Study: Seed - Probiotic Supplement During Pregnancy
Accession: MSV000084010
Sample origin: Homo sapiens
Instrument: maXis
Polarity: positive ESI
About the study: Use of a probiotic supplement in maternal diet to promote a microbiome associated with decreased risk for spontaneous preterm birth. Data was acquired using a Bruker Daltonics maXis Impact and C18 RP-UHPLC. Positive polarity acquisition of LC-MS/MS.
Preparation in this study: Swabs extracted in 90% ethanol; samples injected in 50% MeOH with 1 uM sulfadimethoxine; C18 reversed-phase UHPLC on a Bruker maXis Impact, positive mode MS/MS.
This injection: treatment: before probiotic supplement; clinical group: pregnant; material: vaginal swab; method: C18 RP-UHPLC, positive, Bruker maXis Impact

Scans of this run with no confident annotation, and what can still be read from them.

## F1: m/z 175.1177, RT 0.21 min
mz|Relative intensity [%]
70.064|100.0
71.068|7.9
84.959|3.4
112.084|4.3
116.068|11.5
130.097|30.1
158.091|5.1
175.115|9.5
[M+H]+ of C6H14N4O2, probably Arginine, NC(N)=NCCCC(N)C(=O)O. Likely class: Carboxylic acids and derivatives. Confidence 0.85.
Peaks: 158.091 C6H12N3O2+ (loss of NH3); 130.097 C5H12N3O+ (loss of CH3NO); 112.084 C5H10N3+ (loss of CH5NO2); 70.064 C4H8N+ (loss of C2H7N3O2)
Chance of each structure for C6H14N4O2 [M+H]+: Arginine, NC(N)=NCCCC(N)C(=O)O 0.85; not listed 0.15

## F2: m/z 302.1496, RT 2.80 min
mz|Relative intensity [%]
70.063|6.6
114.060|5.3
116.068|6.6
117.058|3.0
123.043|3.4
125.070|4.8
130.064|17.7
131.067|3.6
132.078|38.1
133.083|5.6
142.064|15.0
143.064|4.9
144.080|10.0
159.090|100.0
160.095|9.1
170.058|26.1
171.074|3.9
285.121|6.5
[M+H]+ of C16H19N3O3; probably trp-pro, NC(Cc1c[nH]c2ccccc12)C(=O)N1CCCC1C(=O)O or a near isomer. Confidence 0.84.
Peaks: 285.121 C16H17N2O3+ (loss of NH3); 170.058 C11H8NO+ (loss of C5H12N2O2); 159.090 C10H11N2+ (loss of C6H9NO3); 144.080 C10H10N+ (loss of C6H10N2O3); 142.064 C10H8N+ (loss of C6H12N2O3); 132.078 C9H10N+ (loss of C7H10N2O3); 130.064 C9H8N+ (loss of C7H12N2O3); 125.070 C6H9N2O+ (loss of C10H11NO2); 116.068 C5H10NO2+ (loss of C11H10N2O); 70.063 C4H8N+
Chance of each structure for C16H19N3O3 [M+H]+: trp-pro, NC(Cc1c[nH]c2ccccc12)C(=O)N1CCCC1C(=O)O 0.84; not listed 0.16

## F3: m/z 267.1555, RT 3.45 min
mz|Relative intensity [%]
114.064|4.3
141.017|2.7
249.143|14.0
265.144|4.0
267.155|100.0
Tentatively Brassylic acid, O=C(O)CCCCCCCCCCCC(=O)O or a related isomer (C13H24O4, [M+Na]+). This scan alone may not settle the call. Confidence 0.51.
Peaks: 267.155 precursor; 249.143 C13H22NaO3+ (loss of H2O)
Chance of each structure for C13H24O4 [M+Na]+: Brassylic acid, O=C(O)CCCCCCCCCCCC(=O)O 0.36; 7-Megastigmene-3,5,6,9-tetraol, CC(O)C=CC1(O)C(C)(C)CC(O)CC1(C)O 0.03; not listed 0.61

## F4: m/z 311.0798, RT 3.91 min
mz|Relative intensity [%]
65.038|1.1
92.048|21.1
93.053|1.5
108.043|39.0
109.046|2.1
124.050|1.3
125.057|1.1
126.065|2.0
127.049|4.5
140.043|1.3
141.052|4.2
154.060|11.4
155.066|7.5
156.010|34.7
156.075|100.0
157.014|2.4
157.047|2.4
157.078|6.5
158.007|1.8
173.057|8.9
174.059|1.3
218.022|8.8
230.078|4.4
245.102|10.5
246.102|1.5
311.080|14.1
[M+H]+ of C12H14N4O4S, probably Sulfadimethoxine, COc1cc(NS(=O)(=O)c2ccc(N)cc2)nc(OC)n1. Confidence 0.79.
Peaks: 311.080 precursor; 245.102 C12H13N4O2+ (loss of H2O2S); 218.022 C6H8N3O4S+ (*S(=O)(=O)Nc1cc(OC)nc(OC)n1); 156.075 C6H10N3O2+ (*Nc1cc(OC)nc(OC)n1); 156.010 C6H6NO2S+ (*S(=O)(=O)c1ccc(N)cc1); 154.060 C6H8N3O2+ (*Nc1cc(OC)nc(OC)n1); 141.052 C7H9O3+ (loss of C5H6N4OS); 127.049 C5H7N2O2+ (loss of C7H8N2O2S); 108.043 C6H6NO+; 92.048 C6H6N+ (*c1ccc(N)cc1)
Chance of each structure for C12H14N4O4S [M+H]+: Sulfadimethoxine, COc1cc(NS(=O)(=O)c2ccc(N)cc2)nc(OC)n1 0.79; sulphamoprine, COc1cc(OC)nc(NS(=O)(=O)c2ccc(N)cc2)n1 0.09; Sulfadoxine, COc1ncnc(NS(=O)(=O)c2ccc(N)cc2)c1OC 0.05; not listed 0.07

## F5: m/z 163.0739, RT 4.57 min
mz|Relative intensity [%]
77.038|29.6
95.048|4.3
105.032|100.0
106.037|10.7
Ion formula C10H11O2+; adduct and structure open. This scan alone may not settle the call. Confidence 0.93.
Peaks: 105.032 C7H5O+ (loss of C3H6O); 95.048 C6H7O+ (loss of C4H4O); 77.038 C6H5+ (loss of C4H6O2)
Chance of each structure: Benzoylacetone, CC(=O)CC(=O)c1ccccc1 as [M+H]+ 0.28; 2-hydroxypropyl benzoate, CC(O)COC(=O)c1ccccc1 as [M+H-H2O]+ 0.04; Allyl benzoate, C=CCOC(=O)c1ccccc1 as [M+H]+ 0.03; not listed 0.65

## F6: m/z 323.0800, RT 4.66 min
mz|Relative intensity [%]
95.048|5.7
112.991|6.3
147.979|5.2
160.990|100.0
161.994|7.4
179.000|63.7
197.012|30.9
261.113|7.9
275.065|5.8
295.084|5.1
Reads as metal adduct ion. Confidence 0.71.

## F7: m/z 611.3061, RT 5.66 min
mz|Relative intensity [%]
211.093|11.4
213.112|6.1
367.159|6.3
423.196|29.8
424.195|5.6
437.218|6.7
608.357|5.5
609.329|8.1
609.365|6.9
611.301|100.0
C29H48NaO12+; most likely C29H48O12 as [M+Na]+. No structure assigned. Confidence 0.79.
Peaks: 611.301 precursor; 437.218 C23H33O8+ (loss of C6H15NaO4); 213.112 C11H17O4+

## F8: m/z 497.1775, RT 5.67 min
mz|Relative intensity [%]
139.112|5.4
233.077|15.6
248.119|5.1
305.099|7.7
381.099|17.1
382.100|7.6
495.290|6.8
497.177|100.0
Tentative composition C25H30NaO9+. This scan alone may not settle the call. Confidence 0.82.
Peaks: 497.177 precursor; 139.112 C9H15O+

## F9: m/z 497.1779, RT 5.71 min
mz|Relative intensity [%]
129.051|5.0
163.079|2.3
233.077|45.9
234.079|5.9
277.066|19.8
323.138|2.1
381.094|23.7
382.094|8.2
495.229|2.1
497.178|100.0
C25H30NaO9+; most likely C25H30O9 as [M+Na]+. No structure assigned. Likely class: Benzene and substituted derivatives. Confidence 0.90.
Peaks: 497.178 precursor; 381.094 C19H18NaO7+ (loss of C6H12O2); 129.051 C4H10NaO3+

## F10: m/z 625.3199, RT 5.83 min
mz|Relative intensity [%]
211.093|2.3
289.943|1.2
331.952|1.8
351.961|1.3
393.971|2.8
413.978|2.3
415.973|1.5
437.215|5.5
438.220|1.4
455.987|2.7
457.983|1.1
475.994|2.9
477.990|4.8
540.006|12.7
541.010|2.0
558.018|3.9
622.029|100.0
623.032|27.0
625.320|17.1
Tentative composition C30H50NaO12+. This ion alone may not settle the call. Much of the strong signal is not assigned to this ion.

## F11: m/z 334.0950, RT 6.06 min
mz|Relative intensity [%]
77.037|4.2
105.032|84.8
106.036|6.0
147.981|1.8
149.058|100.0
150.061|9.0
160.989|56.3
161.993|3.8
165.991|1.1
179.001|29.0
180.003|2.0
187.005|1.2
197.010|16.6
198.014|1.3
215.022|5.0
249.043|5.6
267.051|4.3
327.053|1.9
Formula: undetermined. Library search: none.

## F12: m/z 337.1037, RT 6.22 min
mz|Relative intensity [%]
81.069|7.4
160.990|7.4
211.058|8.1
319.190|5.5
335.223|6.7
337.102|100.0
Tentative composition C18H18NaO5+.

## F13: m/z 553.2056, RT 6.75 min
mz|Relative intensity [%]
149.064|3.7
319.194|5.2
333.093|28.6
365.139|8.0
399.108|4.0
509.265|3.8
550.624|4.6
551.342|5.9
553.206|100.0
Tentative composition C28H34NaO10+. This scan alone may not settle the call. Confidence 0.73.
Peaks: 553.206 precursor; 399.108 C21H19O8+ (loss of C7H15NaO2)
Chance of each structure for C28H34O10 [M+Na]+: bis[2-(2-benzoyloxyethoxy)ethyl] hexanedioate, O=C(CCCCC(=O)OCCOCCOC(=O)c1ccccc1)OCCOCCOC(=O)c1ccccc1 0.34; not listed 0.66

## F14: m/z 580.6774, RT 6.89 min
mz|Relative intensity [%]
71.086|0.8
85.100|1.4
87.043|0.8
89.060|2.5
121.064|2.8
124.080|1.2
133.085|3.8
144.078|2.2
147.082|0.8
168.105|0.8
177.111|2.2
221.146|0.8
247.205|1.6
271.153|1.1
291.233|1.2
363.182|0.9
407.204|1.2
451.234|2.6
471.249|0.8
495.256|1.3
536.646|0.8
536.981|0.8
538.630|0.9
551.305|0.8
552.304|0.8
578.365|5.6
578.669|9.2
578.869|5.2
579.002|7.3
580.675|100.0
Losses from the precursor: C3H6 to 538.630. Fragments with one fitting formula: 89.060 C4H9O2+, 87.043 C4H7O2+, 85.100 C6H13+, 71.086 C5H11+. Formula: undetermined. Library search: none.

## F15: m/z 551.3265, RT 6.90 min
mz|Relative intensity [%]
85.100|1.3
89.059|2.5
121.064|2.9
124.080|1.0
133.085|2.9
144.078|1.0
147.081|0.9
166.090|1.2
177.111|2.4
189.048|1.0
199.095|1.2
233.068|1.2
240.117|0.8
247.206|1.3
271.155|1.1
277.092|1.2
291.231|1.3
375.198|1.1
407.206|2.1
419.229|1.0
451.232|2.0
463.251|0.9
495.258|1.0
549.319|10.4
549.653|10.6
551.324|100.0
Fragments with one fitting formula: 89.059 C4H9O2+, 85.100 C6H13+. Formula: undetermined. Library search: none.

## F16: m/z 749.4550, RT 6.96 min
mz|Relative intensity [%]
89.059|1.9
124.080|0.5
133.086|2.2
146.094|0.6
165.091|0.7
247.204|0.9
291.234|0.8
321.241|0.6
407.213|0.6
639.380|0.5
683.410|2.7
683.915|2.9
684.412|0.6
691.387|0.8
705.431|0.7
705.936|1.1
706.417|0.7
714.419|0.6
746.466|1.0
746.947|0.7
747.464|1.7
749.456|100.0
Losses from the precursor: H2O + NH3 to 714.419. Fragments with one fitting formula: 89.059 C4H9O2+. Formula: undetermined. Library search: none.
